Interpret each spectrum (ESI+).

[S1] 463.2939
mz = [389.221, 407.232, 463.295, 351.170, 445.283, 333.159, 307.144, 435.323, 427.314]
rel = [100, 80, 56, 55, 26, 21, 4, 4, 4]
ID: Mass differences fit H2O to 445.283, C4H8 to 407.232. Candidate ion formulas, none certain: C27H44O4P+ (89% of fragment height). RT = 1248 s

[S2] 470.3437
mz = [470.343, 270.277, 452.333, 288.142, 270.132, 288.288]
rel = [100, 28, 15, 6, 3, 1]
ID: Ion formula probably C26H48NO6+. A better scan would help confirm this. Estimated probability 0.70. RT = 1229 s.
Fragment ions: 470.343 precursor; 452.333 C26H46NO5+ loss of H2O; 288.288 C17H38NO2+; 288.142 C13H22NO6+; 270.277 C17H36NO+; 270.132 C13H20NO5+

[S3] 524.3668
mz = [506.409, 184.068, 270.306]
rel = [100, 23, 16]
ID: Ion formula probably C26H55NO7P+. Much of the strong signal is not assigned to this ion. RT = 1275 s

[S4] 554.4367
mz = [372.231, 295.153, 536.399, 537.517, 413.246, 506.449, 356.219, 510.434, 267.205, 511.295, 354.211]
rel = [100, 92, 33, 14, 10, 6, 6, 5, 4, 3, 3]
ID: Ion formula C32H60NO6+; adduct and structure open. A better scan would help confirm this. RT = 1253 s

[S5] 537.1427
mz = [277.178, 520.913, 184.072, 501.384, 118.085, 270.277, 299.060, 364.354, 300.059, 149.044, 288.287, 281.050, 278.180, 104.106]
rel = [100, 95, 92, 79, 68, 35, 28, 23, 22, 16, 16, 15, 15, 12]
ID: Small ions: 118.085 C5H12NO2+, 104.106 C5H14NO+. RT = 1283 s

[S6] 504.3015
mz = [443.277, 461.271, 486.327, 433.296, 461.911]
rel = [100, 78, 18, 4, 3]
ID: Ion formula C23H48NNaO7P+; adduct and structure open. A better scan would help confirm this. RT = 1318 s

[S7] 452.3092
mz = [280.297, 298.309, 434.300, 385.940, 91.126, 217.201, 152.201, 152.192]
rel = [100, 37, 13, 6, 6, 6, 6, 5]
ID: A weak lead: LPE O-17:1, C22H46NO6P, [M+H]+. A better scan would help confirm this. Estimated probability 0.59. RT = 1314 s.
Fragment ions: 434.300 C22H45NO5P+ loss of H2O; 298.309 C19H40NO+; 280.297 C19H38N+

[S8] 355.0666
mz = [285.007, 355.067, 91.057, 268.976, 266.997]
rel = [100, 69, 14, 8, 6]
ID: Reads as siloxane background ion. Estimated probability 0.95. RT = 1278 s

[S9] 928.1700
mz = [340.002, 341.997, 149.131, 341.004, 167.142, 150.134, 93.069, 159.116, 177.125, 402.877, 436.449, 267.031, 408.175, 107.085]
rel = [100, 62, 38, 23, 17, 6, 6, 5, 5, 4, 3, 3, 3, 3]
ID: Small ions: 159.116 C12H15+, 149.131 C11H17+, 93.069 C7H9+. RT = 1264 s

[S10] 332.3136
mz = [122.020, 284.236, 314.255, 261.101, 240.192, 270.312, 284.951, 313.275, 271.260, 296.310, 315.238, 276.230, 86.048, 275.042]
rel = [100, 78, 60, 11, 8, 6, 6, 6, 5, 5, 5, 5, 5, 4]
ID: Ion formula probably C19H42NO3+. A better scan would help confirm this. RT = 1286 s

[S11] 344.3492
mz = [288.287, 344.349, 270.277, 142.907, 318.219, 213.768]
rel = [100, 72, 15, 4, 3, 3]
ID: Ion formula probably C21H46NO2+. Estimated probability 0.84. RT = 1313 s.
Fragment ions: 344.349 precursor; 288.287 C17H38NO2+ loss of C4H8; 270.277 C17H36NO+ loss of C4H10O

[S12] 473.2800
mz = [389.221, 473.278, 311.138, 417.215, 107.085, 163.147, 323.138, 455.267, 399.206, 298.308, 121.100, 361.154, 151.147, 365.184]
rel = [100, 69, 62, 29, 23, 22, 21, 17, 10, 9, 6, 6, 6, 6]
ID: Small ions: 163.147 C12H19+, 151.147 C11H19+, 121.100 C9H13+, 107.085 C8H11+. RT = 1265 s

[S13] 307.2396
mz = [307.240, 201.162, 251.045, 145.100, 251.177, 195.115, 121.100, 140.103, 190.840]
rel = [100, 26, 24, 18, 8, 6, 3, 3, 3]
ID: Mass differences fit C4H8 to 251.177. Small ions: 145.100 C11H13+, 121.100 C9H13+. RT = 1237 s

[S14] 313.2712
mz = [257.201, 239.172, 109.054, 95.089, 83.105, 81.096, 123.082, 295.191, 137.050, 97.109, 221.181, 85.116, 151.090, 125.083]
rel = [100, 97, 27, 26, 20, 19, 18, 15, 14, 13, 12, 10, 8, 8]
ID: Ion formula C19H37O3+; adduct and structure open. A better scan would help confirm this. Much of the strong signal is not assigned to this ion. RT = 1308 s

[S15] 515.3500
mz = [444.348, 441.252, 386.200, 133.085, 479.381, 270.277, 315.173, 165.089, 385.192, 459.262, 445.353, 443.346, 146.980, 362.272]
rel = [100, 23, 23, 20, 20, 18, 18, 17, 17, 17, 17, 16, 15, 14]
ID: Small ions: 133.085 C6H13O3+. RT = 1227 s

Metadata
Organism: Homo sapiens
Acquired on: LTQ Orbitrap Velos
Preparation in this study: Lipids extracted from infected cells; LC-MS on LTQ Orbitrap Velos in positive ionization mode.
Strain: 2B4
Time: 24 h post-infection
Treatment: mock infection
Material: cells
Dose: MOI 5
Method: lipidomics, positive ionization, LTQ Orbitrap Velos
Data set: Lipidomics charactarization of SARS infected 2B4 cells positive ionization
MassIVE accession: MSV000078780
